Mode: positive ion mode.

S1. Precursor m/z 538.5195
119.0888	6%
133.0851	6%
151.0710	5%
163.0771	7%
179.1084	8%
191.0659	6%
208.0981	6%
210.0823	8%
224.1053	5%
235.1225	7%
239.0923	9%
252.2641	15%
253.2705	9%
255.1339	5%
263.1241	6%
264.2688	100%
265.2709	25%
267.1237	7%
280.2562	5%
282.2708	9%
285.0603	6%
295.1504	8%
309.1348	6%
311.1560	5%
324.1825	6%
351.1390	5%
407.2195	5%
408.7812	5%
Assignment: Tentatively the lipid Cer 34:1;O2 (C34H67NO3, [M+H]+). RT = 750 s.
Fragment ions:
- 264.2688 = C18H34N+

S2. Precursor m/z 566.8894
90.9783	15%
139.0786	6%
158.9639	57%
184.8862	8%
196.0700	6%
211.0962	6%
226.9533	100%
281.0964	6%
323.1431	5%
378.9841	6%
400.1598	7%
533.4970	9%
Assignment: Reads as inorganic or metal-containing ion. RT = 791 s

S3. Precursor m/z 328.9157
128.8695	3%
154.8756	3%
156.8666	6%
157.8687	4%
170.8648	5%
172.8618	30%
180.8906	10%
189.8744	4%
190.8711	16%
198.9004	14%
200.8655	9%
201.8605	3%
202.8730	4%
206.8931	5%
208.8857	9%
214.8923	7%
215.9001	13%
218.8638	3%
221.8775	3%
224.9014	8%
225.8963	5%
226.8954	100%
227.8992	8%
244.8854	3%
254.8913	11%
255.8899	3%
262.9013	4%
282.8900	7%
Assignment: Reads as inorganic or metal-containing ion. RT = 804 s

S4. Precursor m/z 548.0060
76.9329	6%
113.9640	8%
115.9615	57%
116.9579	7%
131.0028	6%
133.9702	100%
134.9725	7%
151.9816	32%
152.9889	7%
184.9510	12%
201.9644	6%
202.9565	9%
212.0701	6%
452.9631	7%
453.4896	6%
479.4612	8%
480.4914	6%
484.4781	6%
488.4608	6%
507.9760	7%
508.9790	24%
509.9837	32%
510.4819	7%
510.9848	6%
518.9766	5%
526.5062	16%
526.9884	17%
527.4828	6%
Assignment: Reads as inorganic or metal-containing ion. RT = 812 s

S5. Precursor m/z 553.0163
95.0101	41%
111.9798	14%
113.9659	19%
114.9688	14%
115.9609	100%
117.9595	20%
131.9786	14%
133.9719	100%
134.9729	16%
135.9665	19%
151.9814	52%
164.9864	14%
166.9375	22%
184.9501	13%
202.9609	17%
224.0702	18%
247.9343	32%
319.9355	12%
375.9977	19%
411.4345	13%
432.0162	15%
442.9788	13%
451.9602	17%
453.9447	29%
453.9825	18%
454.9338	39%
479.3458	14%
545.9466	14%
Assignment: Reads as inorganic or metal-containing ion. RT = 815 s

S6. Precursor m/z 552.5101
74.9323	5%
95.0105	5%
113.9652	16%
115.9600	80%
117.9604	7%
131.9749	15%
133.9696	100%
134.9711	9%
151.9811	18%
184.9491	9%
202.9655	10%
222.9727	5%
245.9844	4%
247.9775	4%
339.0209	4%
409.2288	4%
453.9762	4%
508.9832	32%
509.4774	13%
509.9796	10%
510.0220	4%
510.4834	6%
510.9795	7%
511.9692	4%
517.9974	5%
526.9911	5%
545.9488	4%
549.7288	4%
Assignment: Reads as inorganic or metal-containing ion. RT = 818 s

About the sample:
Acquired on: maXis
Preparation in this study: Synthetic standards diluted 1 in 50 and analysed by LC-MS/MS on a Bruker maXis instrument.
Study design: Synthetic bile acids (cholic and muricholic acid) conjugated with amino acids (tyrosine, leucine, isoleucine, phenylalanine) were analysed as reference standards. The set supports spectral library building rather than a biological comparison.
Run type: standard
Method: Bruker maXis, 1 in 50 dilution
Material: cholic acid conjugated with phenylalanine
Title: Amino Acid Conjugate Bile Acids
